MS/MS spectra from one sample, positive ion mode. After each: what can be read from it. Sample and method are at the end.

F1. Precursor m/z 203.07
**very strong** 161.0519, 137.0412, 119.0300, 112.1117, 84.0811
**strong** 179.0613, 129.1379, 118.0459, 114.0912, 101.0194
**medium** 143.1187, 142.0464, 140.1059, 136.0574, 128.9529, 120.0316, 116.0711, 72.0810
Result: By mass alone: 114.0912 C6H12NO+, 84.0811 C5H10N+, 72.0810 C4H10N+. Possible markers: 84.0811 (lysine or pipecolate immonium). No confident formula. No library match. RT = 605 s

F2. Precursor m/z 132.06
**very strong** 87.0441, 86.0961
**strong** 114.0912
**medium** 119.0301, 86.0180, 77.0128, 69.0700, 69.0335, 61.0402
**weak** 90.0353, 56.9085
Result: By mass alone: 69.0700 C5H9+. No confident formula. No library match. RT = 605 s

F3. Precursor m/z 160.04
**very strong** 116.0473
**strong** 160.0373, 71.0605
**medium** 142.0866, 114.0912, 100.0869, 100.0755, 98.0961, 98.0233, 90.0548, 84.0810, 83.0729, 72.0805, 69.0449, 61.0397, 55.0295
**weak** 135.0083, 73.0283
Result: By mass alone: 71.0605 C3H7N2+, 69.0449 C3H5N2+, 55.0295 C2H3N2+. No confident formula. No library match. RT = 605 s

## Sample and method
Source: Homo sapiens
Acquired on: Q Exactive
Material: urine
Method: pHILIC, Q Exactive, positive mode MS/MS
Clinical group: resistant hypertension patients
Extract: chloroform/methanol/water (1:3:1)
Smoking: NonSmoker
Title: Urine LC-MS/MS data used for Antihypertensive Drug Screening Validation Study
